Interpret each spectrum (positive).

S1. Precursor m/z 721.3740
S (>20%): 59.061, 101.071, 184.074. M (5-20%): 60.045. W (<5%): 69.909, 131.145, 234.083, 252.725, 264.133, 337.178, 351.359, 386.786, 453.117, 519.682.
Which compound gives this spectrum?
Small ions: 101.071 C4H9N2O+, 60.045 C2H6NO+, 59.061 C2H7N2+. Eluted at 9.1 min.

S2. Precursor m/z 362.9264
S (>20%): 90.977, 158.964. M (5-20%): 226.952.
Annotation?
Probably not a sample metabolite as such: salt cluster ion, C5H5O10Na6+. (p = 0.94). Eluted at 9.2 min.

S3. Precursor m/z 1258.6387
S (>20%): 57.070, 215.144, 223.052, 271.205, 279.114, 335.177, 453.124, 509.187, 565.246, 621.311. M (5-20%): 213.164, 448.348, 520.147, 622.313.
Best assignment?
Small ions: 57.070 C4H9+. Eluted at 9.1 min.

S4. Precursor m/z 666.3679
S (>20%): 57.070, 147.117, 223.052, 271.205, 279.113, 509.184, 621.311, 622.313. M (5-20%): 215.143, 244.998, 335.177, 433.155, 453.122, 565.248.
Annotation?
Formula candidates: C35H58NO7P2+ (91% of fragment height). Mass differences fit C2H7N to 621.311. Small ions: 147.117 C11H15+, 57.070 C4H9+. Eluted at 9.1 min.

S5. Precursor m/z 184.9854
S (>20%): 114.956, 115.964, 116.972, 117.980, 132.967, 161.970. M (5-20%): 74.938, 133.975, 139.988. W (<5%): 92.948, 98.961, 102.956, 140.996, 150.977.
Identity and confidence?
Reads as inorganic or metal-containing ion. (p = 0.80). Eluted at 8.9 min.

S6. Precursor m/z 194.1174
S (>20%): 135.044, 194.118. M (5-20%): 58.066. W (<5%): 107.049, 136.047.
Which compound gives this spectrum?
Tentatively (4-carboxyphenyl)methyl-trimethylazanium, C[N+](C)(C)Cc1ccc(C(=O)O)cc1 (C11H16NO2, [M]+). (p = 0.58). Eluted at 9.0 min.
Ranked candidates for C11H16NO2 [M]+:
  (4-carboxyphenyl)methyl-trimethylazanium, C[N+](C)(C)Cc1ccc(C(=O)O)cc1, p=0.58
  (3-carboxyphenyl)methyl-trimethylazanium, C[N+](C)(C)Cc1cccc(C(=O)O)c1, p=0.06
  none of these, p=0.36
Annotated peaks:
  58.066: C3H8N+ (C8H8O2 lost)
  107.049: C7H7O+ (C4H9NO lost)
  135.044: C8H7O2+ (C3H9N lost)
  194.118: C11H16NO2+ precursor

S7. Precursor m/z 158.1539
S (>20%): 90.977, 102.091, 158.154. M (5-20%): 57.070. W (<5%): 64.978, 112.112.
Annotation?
C9H20NO+; most likely C9H19NO as [M+H]+. No structure assigned. Eluted at 9.0 min.

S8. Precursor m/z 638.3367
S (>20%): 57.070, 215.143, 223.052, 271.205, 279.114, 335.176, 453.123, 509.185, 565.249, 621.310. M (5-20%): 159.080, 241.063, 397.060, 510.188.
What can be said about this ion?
Tentatively CC(C)(C)c1ccc(OP2OCC3(CO2)COP(=O)(Oc2ccc(C(C)(C)C)cc2C(C)(C)C)OC3)c(C(C)(C)C)c1 (C33H50O7P2, [M+NH4]+). (p = 0.55). Eluted at 9.0 min.
Ranked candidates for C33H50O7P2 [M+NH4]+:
  CC(C)(C)c1ccc(OP2OCC3(CO2)COP(=O)(Oc2ccc(C(C)(C)C)cc2C(C)(C)C)OC3)c(C(C)(C)C)c1, p=0.55
  none of these, p=0.45
Annotated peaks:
  57.070: C4H9+
  159.080: C11H11O+
  215.143: C15H19O+
  223.052: C11H12O3P+
  241.063: C11H14O4P+
  271.205: C19H27O+
  279.114: C15H20O3P+
  335.176: C19H28O3P+
  397.060: C17H19O7P2+
  453.123: C21H27O7P2+ (C12H27N lost)
  509.185: C25H35O7P2+ (C8H19N lost)
  565.249: C29H43O7P2+ (C4H11N lost)
  621.310: C33H51O7P2+ (NH3 lost)

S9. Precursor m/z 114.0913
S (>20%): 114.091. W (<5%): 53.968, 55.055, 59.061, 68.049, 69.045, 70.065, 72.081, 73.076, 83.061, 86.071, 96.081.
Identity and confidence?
Best ion formula, uncertain: C6H12NO+. Eluted at 9.0 min.

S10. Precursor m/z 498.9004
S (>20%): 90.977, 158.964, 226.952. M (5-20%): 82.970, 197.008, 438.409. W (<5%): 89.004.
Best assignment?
Probably not a sample metabolite as such: salt cluster ion, C7H3O10F6Na6+. (p = 0.96). Eluted at 9.1 min.

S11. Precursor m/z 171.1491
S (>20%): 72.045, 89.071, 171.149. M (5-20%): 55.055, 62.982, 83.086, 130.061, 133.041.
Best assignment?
C9H19N2O+; most likely C9H18N2O as [M+H]+. No structure assigned. (p = 0.89). Eluted at 9.1 min.
Ranked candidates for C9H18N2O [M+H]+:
  3-Cyclohexyl-1,1-dimethylurea, CN(C)C(=O)NC1CCCCC1, p=0.28
  none of these, p=0.72
Annotated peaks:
  55.055: C4H7+ (C5H12N2O lost)
  72.045: C3H6NO+ (C6H13N lost)
  83.086: C6H11+ (C3H8N2O lost)
  89.071: C3H9N2O+ (C6H10 lost)
  171.149: C9H19N2O+ precursor

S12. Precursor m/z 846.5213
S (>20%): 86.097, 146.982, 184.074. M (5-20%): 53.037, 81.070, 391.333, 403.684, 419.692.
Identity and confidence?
Small ions: 86.097 C5H12N+, 81.070 C6H9+. Eluted at 9.1 min.

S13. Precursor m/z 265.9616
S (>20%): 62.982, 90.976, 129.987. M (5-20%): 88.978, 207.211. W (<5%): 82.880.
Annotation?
Reads as inorganic or metal-containing ion. (p = 0.80). Eluted at 9.0 min.

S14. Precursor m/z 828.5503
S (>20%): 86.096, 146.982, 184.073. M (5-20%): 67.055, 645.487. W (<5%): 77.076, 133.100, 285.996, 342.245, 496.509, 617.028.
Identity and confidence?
Likely the lipid PC 38:6 (C46H80NO8P, [M+Na]+). (p = 0.88). Eluted at 9.3 min.
Annotated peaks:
  67.055: C5H7+
  86.096: C5H12N+
  146.982: C2H5NaO4P+
  496.509: C32H66NO2+

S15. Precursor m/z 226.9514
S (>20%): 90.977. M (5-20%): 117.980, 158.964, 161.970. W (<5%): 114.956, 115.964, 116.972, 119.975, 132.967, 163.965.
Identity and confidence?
Reads as inorganic or metal-containing ion. (p = 0.80). Eluted at 9.2 min.
